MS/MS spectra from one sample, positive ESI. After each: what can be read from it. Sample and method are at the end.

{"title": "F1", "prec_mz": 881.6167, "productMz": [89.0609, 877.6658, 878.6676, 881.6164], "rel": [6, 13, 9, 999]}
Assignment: Tentative composition C44H90NaO15+. This ion alone may not settle the call. tR 7.5 min.

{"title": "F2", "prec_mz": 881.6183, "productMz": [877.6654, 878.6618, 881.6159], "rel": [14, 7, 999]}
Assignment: Tentative composition C44H90NaO15+. This ion alone may not settle the call. tR 7.6 min.

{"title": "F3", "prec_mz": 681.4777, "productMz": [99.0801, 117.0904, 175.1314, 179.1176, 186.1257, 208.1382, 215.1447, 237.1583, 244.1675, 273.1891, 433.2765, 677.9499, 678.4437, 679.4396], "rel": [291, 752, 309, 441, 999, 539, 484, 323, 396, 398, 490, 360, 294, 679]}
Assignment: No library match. No confident formula. Fragments with one fitting formula: 99.0801 C6H11O+. tR 7.6 min.

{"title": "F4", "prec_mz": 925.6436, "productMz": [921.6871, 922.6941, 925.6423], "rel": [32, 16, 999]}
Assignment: Tentative composition C46H94NaO16+. This ion alone may not settle the call. tR 7.5 min.

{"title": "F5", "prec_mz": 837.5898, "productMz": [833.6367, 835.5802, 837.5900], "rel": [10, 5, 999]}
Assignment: Composition C42H86NaO14+; not identified further. This ion alone may not settle the call. tR 7.6 min.

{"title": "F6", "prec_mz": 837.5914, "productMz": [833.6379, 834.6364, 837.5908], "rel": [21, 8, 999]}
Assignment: Tentative composition C42H86NaO14+. This ion alone may not settle the call. tR 7.6 min.

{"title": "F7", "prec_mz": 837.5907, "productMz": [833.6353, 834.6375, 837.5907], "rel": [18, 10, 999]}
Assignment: Tentative composition C42H86NaO14+. This ion alone may not settle the call. tR 7.6 min.

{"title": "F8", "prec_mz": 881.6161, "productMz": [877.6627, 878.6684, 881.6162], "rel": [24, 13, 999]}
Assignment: Tentative composition C44H90NaO15+. This ion alone may not settle the call. tR 7.6 min.

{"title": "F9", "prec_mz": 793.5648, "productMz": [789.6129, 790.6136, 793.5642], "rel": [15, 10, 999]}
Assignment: Tentative composition C40H82NaO13+. This ion alone may not settle the call. tR 7.6 min.

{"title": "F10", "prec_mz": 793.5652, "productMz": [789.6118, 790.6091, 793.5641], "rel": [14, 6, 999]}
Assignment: Tentative composition C40H82NaO13+. This ion alone may not settle the call. tR 7.6 min.

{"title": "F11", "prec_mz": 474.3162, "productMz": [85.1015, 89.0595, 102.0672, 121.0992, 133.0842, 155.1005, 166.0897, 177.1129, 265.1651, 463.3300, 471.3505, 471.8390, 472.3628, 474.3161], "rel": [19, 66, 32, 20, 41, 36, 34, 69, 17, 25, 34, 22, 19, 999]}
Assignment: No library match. No confident formula. Fragments with one fitting formula: 89.0595 C4H9O2+, 85.1015 C6H13+. tR 7.6 min.

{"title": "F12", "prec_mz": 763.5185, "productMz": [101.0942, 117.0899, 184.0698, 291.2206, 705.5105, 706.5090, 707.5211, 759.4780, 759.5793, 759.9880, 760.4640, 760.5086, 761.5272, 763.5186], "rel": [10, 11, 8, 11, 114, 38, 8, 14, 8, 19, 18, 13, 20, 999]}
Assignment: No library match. No confident formula. tR 7.6 min.

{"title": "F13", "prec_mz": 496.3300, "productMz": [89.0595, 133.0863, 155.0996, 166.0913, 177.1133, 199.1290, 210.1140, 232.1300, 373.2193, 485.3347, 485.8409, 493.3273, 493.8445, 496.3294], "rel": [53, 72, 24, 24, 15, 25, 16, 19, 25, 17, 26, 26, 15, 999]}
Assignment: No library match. No confident formula. Fragments with one fitting formula: 133.0863 C6H13O3+, 89.0595 C4H9O2+. tR 7.5 min.

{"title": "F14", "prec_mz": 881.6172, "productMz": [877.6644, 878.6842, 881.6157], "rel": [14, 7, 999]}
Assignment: Composition C44H90NaO15+; not identified further. This ion alone may not settle the call. tR 7.6 min.

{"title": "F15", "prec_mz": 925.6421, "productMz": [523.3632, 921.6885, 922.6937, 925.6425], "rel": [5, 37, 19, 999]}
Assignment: Tentative composition C46H94NaO16+. This ion alone may not settle the call. tR 7.5 min.
